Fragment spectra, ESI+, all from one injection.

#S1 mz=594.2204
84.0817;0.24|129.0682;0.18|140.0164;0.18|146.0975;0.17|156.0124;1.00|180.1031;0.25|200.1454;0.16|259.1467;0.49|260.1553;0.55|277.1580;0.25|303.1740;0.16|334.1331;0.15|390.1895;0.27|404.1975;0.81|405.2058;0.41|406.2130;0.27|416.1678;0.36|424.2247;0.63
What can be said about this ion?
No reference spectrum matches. Formula: undetermined. By mass alone: 129.0682 C10H9+. RT = 232 s

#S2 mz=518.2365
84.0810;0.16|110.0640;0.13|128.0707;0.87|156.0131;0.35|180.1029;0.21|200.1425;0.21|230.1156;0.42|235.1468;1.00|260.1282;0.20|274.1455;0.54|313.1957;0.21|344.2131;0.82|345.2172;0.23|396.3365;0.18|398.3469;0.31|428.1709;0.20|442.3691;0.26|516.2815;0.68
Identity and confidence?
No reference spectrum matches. Formula: undetermined. By mass alone: 84.0810 C5H10N+. RT = 257 s

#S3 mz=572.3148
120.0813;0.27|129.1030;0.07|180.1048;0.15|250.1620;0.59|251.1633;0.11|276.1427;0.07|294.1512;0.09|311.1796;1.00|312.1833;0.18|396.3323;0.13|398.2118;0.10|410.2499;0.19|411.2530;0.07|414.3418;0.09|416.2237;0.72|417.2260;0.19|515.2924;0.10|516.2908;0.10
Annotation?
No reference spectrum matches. Formula: undetermined. RT = 252 s

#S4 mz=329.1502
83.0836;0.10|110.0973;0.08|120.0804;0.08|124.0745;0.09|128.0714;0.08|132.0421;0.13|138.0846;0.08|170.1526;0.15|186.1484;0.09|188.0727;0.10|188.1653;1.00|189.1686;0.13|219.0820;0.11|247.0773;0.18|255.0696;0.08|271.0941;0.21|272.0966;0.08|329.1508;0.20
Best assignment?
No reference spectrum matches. Formula: undetermined. By mass alone: 120.0804 C8H10N+, 83.0836 C6H11+. RT = 204 s

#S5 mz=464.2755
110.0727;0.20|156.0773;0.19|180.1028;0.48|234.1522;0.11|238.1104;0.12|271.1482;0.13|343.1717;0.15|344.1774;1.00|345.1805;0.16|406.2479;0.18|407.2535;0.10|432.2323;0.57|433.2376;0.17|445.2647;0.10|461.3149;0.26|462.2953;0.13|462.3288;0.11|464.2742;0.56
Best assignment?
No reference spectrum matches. Formula: undetermined. RT = 234 s

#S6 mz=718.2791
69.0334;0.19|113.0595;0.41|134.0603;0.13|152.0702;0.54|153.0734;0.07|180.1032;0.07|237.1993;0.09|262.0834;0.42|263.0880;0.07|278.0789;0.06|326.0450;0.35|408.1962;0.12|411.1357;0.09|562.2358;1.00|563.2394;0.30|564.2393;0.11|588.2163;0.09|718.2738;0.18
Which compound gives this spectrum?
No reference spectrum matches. Formula: undetermined. By mass alone: 152.0702 C8H10NO2+, 113.0595 C6H9O2+, 69.0334 C4H5O+. RT = 260 s

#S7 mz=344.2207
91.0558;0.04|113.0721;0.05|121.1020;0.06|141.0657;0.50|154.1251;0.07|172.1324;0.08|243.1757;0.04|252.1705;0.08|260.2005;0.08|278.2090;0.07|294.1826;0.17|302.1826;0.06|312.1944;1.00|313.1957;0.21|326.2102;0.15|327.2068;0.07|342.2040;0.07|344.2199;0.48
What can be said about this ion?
Tentative composition C21H30NO3+. Estimated probability 0.55. RT = 205 s.
Annotated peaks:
  172.1324: C9H18NO2+
  260.2005: C17H26NO+ loss of C4H4O2
  278.2090: C17H28NO2+ loss of C4H2O
  294.1826: C20H24NO+ loss of CH6O2
  312.1944: C20H26NO2+ loss of CH4O
  326.2102: C21H28NO2+ loss of H2O
  344.2199: C21H30NO3+ precursor

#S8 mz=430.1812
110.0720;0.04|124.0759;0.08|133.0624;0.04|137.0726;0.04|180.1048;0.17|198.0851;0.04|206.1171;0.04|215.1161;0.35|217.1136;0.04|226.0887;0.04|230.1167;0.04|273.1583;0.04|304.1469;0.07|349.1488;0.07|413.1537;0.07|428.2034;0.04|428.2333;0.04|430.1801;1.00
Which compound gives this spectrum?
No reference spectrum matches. Formula: undetermined. Losses from the precursor: NH3 to 413.1537. RT = 211 s

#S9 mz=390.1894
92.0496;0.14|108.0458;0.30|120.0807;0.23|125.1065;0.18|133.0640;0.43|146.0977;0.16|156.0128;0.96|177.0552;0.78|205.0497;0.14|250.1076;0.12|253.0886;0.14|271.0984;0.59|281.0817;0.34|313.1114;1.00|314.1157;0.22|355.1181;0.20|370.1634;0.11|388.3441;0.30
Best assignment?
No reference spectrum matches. Formula: undetermined. By mass alone: 125.1065 C7H13N2+, 120.0807 C8H10N+, 92.0496 C6H6N+. RT = 230 s

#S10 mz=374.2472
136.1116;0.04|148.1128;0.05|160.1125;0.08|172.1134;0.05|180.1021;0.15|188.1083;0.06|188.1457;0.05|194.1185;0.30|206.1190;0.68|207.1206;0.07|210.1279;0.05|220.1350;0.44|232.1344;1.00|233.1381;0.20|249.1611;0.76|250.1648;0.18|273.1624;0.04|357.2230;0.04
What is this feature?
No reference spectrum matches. Formula candidates: C18H36N3O3S+ (67% of fragment height). RT = 216 s

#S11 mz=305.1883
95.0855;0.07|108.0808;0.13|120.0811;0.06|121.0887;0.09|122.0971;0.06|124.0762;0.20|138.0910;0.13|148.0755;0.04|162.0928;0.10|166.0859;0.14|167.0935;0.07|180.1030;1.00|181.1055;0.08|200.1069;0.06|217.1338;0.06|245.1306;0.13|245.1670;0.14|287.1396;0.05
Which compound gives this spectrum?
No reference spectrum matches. Formula candidates: C14H29N2O3S+ (71% of fragment height). Losses from the precursor: C2H4O2 to 245.1670. By mass alone: 108.0808 C7H10N+, 95.0855 C7H11+. RT = 219 s

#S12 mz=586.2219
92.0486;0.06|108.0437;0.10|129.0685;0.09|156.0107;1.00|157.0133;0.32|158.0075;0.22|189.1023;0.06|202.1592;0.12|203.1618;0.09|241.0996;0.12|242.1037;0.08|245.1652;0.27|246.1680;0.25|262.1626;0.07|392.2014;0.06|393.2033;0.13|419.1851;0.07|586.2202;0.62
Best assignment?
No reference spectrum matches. Formula: undetermined. By mass alone: 129.0685 C10H9+, 92.0486 C6H6N+. RT = 263 s

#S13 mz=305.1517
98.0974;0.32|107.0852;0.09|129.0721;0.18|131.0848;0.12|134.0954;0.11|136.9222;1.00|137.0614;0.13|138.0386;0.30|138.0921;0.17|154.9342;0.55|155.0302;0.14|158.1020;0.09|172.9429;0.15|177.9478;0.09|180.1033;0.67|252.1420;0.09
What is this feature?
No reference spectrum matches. Formula: undetermined. By mass alone: 134.0954 C9H12N+, 131.0848 C10H11+, 107.0852 C8H11+. RT = 253 s

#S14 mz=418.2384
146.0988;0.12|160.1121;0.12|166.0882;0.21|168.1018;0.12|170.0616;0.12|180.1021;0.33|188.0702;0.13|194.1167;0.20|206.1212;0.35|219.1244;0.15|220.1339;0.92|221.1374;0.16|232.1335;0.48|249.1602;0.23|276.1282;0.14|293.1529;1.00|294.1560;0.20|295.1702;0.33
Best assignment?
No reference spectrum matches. Formula: undetermined. RT = 222 s

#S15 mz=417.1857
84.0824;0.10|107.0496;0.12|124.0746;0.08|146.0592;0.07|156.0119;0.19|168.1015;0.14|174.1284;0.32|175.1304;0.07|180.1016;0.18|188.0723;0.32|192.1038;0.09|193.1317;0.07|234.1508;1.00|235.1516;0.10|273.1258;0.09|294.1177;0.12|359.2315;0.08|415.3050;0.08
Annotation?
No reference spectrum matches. Formula: undetermined. By mass alone: 168.1015 C9H14NO2+. RT = 230 s

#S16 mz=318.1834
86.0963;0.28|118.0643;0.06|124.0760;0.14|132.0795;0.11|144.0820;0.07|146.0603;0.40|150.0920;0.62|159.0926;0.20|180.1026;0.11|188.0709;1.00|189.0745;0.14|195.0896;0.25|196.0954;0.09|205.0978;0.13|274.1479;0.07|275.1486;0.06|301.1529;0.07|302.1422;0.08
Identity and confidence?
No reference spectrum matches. Formula: undetermined. By mass alone: 132.0795 C9H10N+, 118.0643 C8H8N+, 86.0963 C5H12N+. RT = 202 s

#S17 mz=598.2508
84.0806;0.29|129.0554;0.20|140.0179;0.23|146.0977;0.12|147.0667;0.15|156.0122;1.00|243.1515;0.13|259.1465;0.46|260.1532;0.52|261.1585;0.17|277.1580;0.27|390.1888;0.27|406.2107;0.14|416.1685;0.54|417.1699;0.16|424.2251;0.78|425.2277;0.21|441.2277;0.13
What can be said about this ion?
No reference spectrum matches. Formula: undetermined. By mass alone: 84.0806 C5H10N+. RT = 232 s

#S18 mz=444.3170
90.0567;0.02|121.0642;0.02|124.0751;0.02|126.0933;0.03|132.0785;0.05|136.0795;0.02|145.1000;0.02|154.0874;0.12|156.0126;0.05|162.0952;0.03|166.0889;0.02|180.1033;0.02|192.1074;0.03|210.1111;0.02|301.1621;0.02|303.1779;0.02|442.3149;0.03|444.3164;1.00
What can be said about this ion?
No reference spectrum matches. Formula: undetermined. By mass alone: 145.1000 C11H13+, 124.0751 C7H10NO+, 121.0642 C8H9O+. RT = 245 s

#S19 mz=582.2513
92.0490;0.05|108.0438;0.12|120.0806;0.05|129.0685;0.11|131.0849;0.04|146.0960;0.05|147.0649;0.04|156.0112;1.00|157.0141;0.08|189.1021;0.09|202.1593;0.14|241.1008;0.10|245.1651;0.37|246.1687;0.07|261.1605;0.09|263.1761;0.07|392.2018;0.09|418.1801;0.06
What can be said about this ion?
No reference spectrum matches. Formula: undetermined. By mass alone: 146.0960 C10H12N+, 129.0685 C10H9+. RT = 260 s

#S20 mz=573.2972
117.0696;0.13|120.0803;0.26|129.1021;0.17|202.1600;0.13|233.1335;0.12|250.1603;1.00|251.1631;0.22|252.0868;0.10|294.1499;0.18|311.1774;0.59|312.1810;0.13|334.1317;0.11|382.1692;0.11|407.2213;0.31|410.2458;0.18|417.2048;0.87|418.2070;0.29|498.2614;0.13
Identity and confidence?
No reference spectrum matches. Formula: undetermined. Losses from the precursor: C2H5NO2 to 498.2614. By mass alone: 129.1021 C6H13N2O+, 120.0803 C8H10N+, 117.0696 C9H9+. RT = 257 s

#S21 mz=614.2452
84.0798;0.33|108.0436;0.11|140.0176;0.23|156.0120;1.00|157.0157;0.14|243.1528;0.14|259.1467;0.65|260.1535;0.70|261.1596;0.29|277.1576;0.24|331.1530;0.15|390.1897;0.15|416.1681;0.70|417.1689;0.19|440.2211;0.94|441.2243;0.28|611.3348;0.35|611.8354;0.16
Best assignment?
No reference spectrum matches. Formula: undetermined. By mass alone: 84.0798 C5H10N+. RT = 225 s

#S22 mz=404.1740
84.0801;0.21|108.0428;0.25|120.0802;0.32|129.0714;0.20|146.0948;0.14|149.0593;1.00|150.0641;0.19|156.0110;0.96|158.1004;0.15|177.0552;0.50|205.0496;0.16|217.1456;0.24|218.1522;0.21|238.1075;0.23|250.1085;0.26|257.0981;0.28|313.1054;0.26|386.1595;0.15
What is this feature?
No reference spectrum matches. Formula: undetermined. Losses from the precursor: H2O to 386.1595. By mass alone: 146.0948 C10H12N+, 120.0802 C8H10N+, 84.0801 C5H10N+. RT = 201 s

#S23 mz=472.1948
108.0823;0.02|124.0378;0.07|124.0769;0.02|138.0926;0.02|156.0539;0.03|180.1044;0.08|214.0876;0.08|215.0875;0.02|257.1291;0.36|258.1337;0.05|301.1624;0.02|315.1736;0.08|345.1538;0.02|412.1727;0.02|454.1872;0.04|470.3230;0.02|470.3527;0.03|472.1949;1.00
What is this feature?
Tentative composition C25H30NO8+. This ion alone may not settle the call. Estimated probability 0.59. RT = 250 s.
Annotated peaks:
  124.0378: C6H6NO2+
  257.1291: C20H17+
  301.1624: C15H25O6+
  315.1736: C23H23O+
  412.1727: C23H26NO6+ loss of C2H4O2
  472.1949: C25H30NO8+ precursor

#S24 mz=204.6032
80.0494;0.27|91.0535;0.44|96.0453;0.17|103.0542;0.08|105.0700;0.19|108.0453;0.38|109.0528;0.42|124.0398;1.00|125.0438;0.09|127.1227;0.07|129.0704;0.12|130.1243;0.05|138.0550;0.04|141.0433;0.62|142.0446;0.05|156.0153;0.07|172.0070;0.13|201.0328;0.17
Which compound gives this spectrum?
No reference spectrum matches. Formula: undetermined. RT = 228 s

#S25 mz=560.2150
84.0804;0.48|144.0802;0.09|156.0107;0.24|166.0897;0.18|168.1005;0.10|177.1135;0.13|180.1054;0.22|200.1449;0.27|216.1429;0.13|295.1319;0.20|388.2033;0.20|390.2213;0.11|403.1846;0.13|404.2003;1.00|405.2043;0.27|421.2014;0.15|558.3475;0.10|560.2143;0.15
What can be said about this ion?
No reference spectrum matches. Formula candidates: C29H33F3N3O3S+ (96% of fragment height). By mass alone: 144.0802 C10H10N+, 84.0804 C5H10N+. RT = 240 s

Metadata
Source: Homo sapiens
Mass spectrometer: maXis
Preparation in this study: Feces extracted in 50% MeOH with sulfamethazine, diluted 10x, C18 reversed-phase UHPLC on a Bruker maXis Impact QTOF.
Extract: 50% methanol
Material: feces
Clinical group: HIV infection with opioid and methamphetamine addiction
Treatment: no buffer
Method: C18 RP-UHPLC, Bruker maXis Impact
Data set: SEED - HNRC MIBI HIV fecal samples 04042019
Keywords: CMI, SEED, HIV, fecal, Human
